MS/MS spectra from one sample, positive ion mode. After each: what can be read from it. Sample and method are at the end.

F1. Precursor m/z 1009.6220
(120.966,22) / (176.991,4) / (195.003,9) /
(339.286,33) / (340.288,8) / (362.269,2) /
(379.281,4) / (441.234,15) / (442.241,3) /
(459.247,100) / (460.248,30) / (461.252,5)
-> Tentative composition C48H96N2NaO14P2+. This ion alone may not settle the call. Estimated probability 0.61. Eluted at 2.4 min.

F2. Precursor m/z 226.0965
(51.023,46) <C4H3+> / (58.996,20) / (63.024,37) <C5H3+> /
(75.024,28) / (77.039,55) <C6H5+> / (78.039,25) /
(80.047,32) / (89.038,100) <C7H5+> / (92.048,22) <C6H6N+> /
(115.056,20) / (128.056,33) / (142.050,29) /
(154.060,21) / (183.096,23)
-> Tentative composition C13H12N3O+. This ion alone may not settle the call. Estimated probability 0.80. Eluted at 1.6 min.

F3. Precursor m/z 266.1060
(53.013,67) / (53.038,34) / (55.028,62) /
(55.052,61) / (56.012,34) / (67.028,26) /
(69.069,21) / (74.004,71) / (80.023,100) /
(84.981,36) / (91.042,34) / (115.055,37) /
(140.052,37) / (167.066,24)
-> Fragments with one fitting formula: 115.055 C9H7+, 80.023 C3H2N3+, 69.069 C5H9+, 67.028 C3H3N2+, 56.012 C2H2NO+, 55.028 C2H3N2+, 53.013 C2HN2+. Eluted at 1.7 min.

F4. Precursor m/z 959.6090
(55.054,7) <C4H7+> / (57.033,11) <C3H5O+> / (62.060,34) <C2H8NO+> /
(69.070,22) <C5H9+> / (81.069,10) <C6H9+> / (95.085,24) <C7H11+> /
(97.099,10) <C7H13+> / (123.116,11) <C9H15+> / (155.006,9) /
(167.146,7) / (173.021,13) / (308.294,11) <C20H38NO+> /
(339.288,100) / (340.291,18)
-> A weak lead: LPE 18:1, C23H46NO7P, [2M+H]+. This ion alone may not settle the call. Estimated probability 0.68. Eluted at 2.3 min.

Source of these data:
Sample origin: Antarctic bacteria
MS platform: Agilent QTOF
Study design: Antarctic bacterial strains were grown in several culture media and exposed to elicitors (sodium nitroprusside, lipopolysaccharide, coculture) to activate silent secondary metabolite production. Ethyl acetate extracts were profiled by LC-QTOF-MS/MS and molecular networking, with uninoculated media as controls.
Treatment: lipopolysaccharide (LPS)
Medium: IMA
Dataset: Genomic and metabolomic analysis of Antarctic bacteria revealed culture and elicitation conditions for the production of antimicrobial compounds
